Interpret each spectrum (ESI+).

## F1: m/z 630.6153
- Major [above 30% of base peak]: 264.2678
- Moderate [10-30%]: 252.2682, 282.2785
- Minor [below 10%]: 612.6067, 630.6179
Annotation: A weak lead: Cer 42:2;O2, C42H81NO3, [M+H-H2O]+. Confidence 0.67. Retention 64.6 min.
Assigned peaks: 630.6179 C42H80NO2+ (precursor); 282.2785 C18H36NO+; 264.2678 C18H34N+; 252.2682 C17H34N+

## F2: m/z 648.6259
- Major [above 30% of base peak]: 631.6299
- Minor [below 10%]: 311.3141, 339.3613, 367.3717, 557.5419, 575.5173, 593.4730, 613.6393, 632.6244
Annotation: Best ion formula, uncertain: C42H82NO3+. Retention 64.6 min.

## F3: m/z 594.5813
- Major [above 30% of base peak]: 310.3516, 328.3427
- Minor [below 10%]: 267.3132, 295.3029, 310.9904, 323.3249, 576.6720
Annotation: The ion is C38H76NO3+. This scan alone may not settle the call. Much of the strong signal is not assigned to this ion. Retention 64.7 min.

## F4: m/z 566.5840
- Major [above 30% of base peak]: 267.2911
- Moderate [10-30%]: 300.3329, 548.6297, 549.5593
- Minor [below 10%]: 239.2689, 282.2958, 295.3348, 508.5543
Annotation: Best ion formula, uncertain: C37H76NO2+. This scan alone may not settle the call. Confidence 0.81. Retention 64.7 min.
Assigned peaks: 549.5593 C37H73O2+ loss of NH3

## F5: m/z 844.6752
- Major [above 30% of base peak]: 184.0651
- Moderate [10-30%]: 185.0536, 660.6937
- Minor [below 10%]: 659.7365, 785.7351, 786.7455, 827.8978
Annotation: Best ion formula, uncertain: C48H95NO8P+. This scan alone may not settle the call. Confidence 0.79. Retention 64.6 min.

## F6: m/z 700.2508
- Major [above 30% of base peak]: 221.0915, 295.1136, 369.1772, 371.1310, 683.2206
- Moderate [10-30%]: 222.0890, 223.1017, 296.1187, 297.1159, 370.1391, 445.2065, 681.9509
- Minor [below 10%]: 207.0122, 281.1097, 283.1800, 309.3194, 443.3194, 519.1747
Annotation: Reads as siloxane background ion. This scan alone may not settle the call. Confidence 0.93. Retention 64.7 min.

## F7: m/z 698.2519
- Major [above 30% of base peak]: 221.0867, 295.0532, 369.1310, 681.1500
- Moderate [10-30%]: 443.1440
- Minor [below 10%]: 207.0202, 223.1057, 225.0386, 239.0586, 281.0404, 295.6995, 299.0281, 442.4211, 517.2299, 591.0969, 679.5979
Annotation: Reads as siloxane background ion. This scan alone may not settle the call. Confidence 0.93. Retention 64.6 min.

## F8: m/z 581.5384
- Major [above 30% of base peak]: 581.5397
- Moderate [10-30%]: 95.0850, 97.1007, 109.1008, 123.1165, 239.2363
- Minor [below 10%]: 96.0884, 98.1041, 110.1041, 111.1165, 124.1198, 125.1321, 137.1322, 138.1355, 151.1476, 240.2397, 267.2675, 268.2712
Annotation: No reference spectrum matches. Tentative formulas, best first: C39H69N2O+ 0.10. By mass alone: 151.1476 C11H19+, 137.1322 C10H17+, 125.1321 C9H17+, 123.1165 C9H15+, 111.1165 C8H15+, 109.1008 C8H13+, 97.1007 C7H13+, 95.0850 C7H11+. Retention 64.5 min.

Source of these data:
Source: Homo sapiens
Instrument: LTQ Orbitrap Velos
Time: 24 h
Method: lipidomics, positive mode, HSS T3 column, LTQ Orbitrap Velos
Extract: MPLEx chloroform phase (lipids)
Treatment: icMERS-CoV infection
Material: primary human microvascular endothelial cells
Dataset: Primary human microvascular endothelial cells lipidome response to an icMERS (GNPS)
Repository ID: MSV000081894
